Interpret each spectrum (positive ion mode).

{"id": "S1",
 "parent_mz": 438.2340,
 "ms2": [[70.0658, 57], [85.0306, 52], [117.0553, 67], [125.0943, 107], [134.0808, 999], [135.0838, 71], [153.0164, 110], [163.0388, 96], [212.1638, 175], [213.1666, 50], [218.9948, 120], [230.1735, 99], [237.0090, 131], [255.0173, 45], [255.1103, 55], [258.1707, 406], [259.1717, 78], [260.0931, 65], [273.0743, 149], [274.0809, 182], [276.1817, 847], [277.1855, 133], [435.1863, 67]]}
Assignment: Tentative composition C18H33N5NaO6+. Another ion of the same compound would help confirm this. Eluted at 179 s.
Fragment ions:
  70.0658 C4H8N+
  117.0553 C5H9O3+
  125.0943 C6H14NaO+
  134.0808 C5H12NO3+
  163.0388 C9H7O3+
  212.1638 C12H22NO2+
  258.1707 C13H24NO4+

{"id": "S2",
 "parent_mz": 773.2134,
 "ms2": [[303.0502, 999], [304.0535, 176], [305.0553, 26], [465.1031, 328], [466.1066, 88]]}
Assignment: [M+H]+ of C33H40O21; a weak lead is CC1OC(OCC2OC(Oc3cc(O)c4c(=O)c(OC5OC(CO)C(O)C(O)C5O)c(-c5ccc(O)c(O)c5)oc4c3)C(O)C(O)C2O)C(O)C(O)C1O or something close to it. Likely class: Flavonoids. Eluted at 187 s.
Fragment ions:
  303.0502 C15H11O7+
  465.1031 C21H21O12+

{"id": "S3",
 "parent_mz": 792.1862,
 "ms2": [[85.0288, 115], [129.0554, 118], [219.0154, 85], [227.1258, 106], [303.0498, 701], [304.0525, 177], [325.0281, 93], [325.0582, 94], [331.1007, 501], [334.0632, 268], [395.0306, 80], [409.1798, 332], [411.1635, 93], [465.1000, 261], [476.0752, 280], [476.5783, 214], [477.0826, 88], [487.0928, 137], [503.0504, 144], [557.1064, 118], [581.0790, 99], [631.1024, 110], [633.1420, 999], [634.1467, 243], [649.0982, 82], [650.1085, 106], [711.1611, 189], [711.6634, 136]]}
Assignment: By mass alone: 85.0288 C4H5O2+. Eluted at 187 s.

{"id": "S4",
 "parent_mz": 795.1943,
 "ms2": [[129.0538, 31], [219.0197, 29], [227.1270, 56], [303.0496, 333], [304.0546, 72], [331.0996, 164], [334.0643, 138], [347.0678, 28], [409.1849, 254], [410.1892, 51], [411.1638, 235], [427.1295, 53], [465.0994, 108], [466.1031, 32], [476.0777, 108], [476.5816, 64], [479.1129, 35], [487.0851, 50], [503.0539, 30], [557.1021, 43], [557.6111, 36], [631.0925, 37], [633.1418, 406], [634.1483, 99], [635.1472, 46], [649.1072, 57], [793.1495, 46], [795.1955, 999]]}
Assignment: [M+Na]+ of C33H40O21; probably quercetin 3-rutinoside-7-galactoside, CC1OC(OCC2OC(Oc3c(-c4ccc(O)c(O)c4)oc4cc(OC5OC(CO)C(O)C(O)C5O)cc(O)c4c3=O)C(O)C(O)C2O)C(O)C(O)C1O or a near isomer. Likely class: Flavonoids. Eluted at 188 s.
Fragment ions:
  129.0538 C6H9O3+
  227.1270 C12H19O4+
  303.0496 C15H11O7+
  331.0996 C12H20NaO9+
  465.0994 C19H22NaO12+
  476.0777 C16H21NaO15+•
  487.0851 C21H20NaO12+
  631.0925 C26H24NaO17+
  633.1418 C27H30NaO16+
  634.1483 C27H31NaO16+•
  795.1955 C33H40NaO21+ precursor
Structure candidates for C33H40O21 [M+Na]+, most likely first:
  CC1OC(OCC2OC(Oc3cc4c(=O)cc(OC5OC(CO)C(O)C(O)C5O)cc-4oc3-c3cc(O)c(O)c(O)c3)C(O)C(O)C2O)C(O)C(O)C1O 8%
  quercetin 3-rutinoside-7-galactoside, CC1OC(OCC2OC(Oc3c(-c4ccc(O)c(O)c4)oc4cc(OC5OC(CO)C(O)C(O)C5O)cc(O)c4c3=O)C(O)C(O)C2O)C(O)C(O)C1O 5%
  other 87%

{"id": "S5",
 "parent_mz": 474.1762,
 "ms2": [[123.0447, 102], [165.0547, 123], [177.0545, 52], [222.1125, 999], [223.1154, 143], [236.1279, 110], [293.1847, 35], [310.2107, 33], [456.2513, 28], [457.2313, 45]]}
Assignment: Likely formula C24H27NO9 ([M+H]+, ion C24H28NO9+). A better scan would help confirm this. Eluted at 188 s.
Fragment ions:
  123.0447 C7H7O2+
  165.0547 C9H9O3+
  177.0545 C10H9O3+
  222.1125 C12H16NO3+
  236.1279 C13H18NO3+

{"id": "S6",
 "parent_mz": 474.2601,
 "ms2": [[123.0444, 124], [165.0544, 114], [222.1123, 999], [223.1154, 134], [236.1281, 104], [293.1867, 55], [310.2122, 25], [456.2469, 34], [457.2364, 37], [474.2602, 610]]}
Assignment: [M+H]+ of C25H35N3O6, probably Di-dihydrocaffeoyl spermidine, O=C(CCc1ccc(O)c(O)c1)NCCCCNCCCNC(=O)CCc1ccc(O)c(O)c1. Likely class: Phenols. Eluted at 189 s.
Fragment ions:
  123.0444 C7H7O2+ (*Cc1ccc(O)c(O)c1)
  165.0544 C9H9O3+ (*C(=O)CCc1ccc(O)c(O)c1)
  222.1123 C12H16NO3+ (*CCCNC(=O)CCc1ccc(O)c(O)c1)
  236.1281 C13H18NO3+ (*CCCCNC(=O)CCc1ccc(O)c(O)c1)
  293.1867 C16H25N2O3+
  474.2602 C25H36N3O6+ precursor
Structure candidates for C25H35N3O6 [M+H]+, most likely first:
  Di-dihydrocaffeoyl spermidine, O=C(CCc1ccc(O)c(O)c1)NCCCCNCCCNC(=O)CCc1ccc(O)c(O)c1 81%
  NCCCCN(CCCNC(=O)CCc1ccc(O)c(O)c1)C(=O)CCc1ccc(O)c(O)c1 6%
  NCCCNCCCCN(C(=O)CCc1ccc(O)c(O)c1)C(=O)CCc1ccc(O)c(O)c1 3%
  NCCCN(CCCCNC(=O)CCc1ccc(O)c(O)c1)C(=O)CCc1ccc(O)c(O)c1 3%
  other 7%

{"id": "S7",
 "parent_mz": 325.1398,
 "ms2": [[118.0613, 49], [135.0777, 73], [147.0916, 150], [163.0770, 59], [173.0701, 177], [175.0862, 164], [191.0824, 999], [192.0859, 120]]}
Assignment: [M+H]+ of C15H20N2O6, probably Quinoxalinedione + 2Methyl +, Cc1cc2[nH]c(=O)c(=O)n(CC(O)C(O)C(O)CO)c2cc1C. Likely class: Diazanaphthalenes. Eluted at 191 s.
Fragment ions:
  147.0916 C9H11N2+
  173.0701 C10H9N2O+
  175.0862 C10H11N2O+
  191.0824 C10H11N2O2+ (*n1c(=O)c(=O)[nH]c2cc(C)c(C)cc21)
Structure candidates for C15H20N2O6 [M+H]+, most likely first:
  Quinoxalinedione + 2Methyl +, Cc1cc2[nH]c(=O)c(=O)n(CC(O)C(O)C(O)CO)c2cc1C 78%
  Cc1cc2[nH]c(=O)c(=O)[nH]c2c(CC(O)C(O)C(O)CO)c1C 5%
  other 17%

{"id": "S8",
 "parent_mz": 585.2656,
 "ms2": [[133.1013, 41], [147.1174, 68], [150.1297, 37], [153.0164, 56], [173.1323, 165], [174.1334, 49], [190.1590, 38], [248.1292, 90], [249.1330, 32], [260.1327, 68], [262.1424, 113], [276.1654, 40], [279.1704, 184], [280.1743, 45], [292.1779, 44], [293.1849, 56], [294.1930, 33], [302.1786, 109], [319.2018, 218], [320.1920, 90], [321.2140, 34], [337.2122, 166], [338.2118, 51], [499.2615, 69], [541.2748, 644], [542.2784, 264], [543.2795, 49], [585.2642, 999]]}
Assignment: Losses from the precursor: CO2 to 541.2748. By mass alone: 173.1323 C13H17+, 147.1174 C11H15+, 133.1013 C10H13+. Eluted at 194 s.

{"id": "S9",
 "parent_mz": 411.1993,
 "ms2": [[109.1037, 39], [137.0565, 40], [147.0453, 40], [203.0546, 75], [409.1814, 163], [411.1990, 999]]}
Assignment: Tentative composition C19H32NaO8+. Eluted at 195 s.

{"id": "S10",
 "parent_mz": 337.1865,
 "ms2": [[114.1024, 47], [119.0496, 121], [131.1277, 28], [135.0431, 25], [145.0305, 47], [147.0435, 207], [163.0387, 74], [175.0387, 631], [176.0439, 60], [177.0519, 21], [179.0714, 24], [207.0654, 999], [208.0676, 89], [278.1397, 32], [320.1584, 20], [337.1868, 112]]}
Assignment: [M+H]+ of C16H24N4O4; best candidate, uncertain: Sinapoylagmatine, COc1cc(C=CC(=O)NCCCCN=C(N)N)cc(OC)c1O. Likely class: Cinnamic acids and derivatives. Eluted at 197 s.
Fragment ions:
  114.1024 C5H12N3+
  119.0496 C8H7O+
  147.0435 C9H7O2+
  163.0387 C9H7O3+
  175.0387 C10H7O3+
  207.0654 C11H11O4+
  337.1868 C16H25N4O4+ precursor
Structure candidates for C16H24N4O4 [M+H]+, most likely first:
  Sinapoylagmatine, COc1cc(C=CC(=O)NCCCCN=C(N)N)cc(OC)c1O 66%
  other 34%

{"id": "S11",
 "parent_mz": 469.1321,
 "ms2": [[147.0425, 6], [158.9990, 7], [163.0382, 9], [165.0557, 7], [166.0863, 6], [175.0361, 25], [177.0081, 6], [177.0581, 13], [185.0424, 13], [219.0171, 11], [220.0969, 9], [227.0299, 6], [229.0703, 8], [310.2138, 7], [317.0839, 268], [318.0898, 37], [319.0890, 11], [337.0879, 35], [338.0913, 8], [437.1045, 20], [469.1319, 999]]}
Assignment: [M+Na]+ of C19H26O12; probably Gaultherin, COC(=O)c1ccccc1OC1OC(COC2OCC(O)C(O)C2O)C(O)C(O)C1O or a near isomer. Eluted at 198 s.
Fragment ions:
  175.0361 C8H8NaO3+
  185.0424 C6H10NaO5+
  317.0839 C11H18NaO9+
  437.1045 C18H22NaO11+
  469.1319 C19H26NaO12+ precursor
Structure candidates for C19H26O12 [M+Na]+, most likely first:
  Gaultherin, COC(=O)c1ccccc1OC1OC(COC2OCC(O)C(O)C2O)C(O)C(O)C1O 40%
  other 60%

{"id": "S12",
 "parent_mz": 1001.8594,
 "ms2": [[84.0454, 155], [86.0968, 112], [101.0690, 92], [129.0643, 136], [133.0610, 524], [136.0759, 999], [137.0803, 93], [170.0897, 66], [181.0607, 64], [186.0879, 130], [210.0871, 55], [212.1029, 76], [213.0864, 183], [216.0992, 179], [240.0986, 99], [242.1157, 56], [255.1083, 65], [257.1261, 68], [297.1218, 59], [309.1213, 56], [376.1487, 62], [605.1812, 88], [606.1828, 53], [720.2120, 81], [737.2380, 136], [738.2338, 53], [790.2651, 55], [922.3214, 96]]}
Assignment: By mass alone: 136.0759 C8H10NO+, 86.0968 C5H12N+. Eluted at 200 s.

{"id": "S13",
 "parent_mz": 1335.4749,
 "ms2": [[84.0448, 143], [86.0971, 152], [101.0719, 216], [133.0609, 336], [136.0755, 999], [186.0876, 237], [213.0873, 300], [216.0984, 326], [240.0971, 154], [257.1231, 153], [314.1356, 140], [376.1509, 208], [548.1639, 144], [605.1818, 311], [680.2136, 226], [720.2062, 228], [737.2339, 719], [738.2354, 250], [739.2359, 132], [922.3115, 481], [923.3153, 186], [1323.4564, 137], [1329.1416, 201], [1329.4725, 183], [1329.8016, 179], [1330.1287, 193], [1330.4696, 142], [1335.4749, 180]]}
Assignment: By mass alone: 136.0755 C8H10NO+, 86.0971 C5H12N+, 84.0448 C4H6NO+. Eluted at 202 s.

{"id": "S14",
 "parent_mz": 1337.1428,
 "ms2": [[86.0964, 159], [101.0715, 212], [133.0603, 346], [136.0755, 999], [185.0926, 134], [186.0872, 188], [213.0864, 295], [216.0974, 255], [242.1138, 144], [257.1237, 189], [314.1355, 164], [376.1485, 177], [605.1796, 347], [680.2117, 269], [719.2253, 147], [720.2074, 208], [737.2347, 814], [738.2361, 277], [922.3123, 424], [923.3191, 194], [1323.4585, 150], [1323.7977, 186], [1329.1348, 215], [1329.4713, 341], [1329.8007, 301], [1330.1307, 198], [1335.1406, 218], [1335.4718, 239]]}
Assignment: By mass alone: 136.0755 C8H10NO+, 101.0715 C4H9N2O+, 86.0964 C5H12N+. Eluted at 202 s.

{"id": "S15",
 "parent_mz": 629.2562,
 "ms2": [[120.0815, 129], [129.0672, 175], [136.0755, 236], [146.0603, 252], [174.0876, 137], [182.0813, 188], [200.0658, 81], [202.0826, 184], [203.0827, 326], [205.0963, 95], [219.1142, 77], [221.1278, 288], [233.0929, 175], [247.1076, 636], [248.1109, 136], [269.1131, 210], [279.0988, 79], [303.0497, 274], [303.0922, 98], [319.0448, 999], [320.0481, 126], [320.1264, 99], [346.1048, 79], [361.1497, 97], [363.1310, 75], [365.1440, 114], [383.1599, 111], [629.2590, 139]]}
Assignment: By mass alone: 174.0876 C6H12N3O3+, 136.0755 C8H10NO+, 120.0815 C8H10N+. Eluted at 208 s.

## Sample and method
Source given for the study: food metagenome
Acquired on: maXis
Method: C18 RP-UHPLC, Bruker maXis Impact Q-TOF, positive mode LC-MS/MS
Material: food and beverage
Extract: ethanol
Project: Global Foodomics dataset 3500
Keywords: food
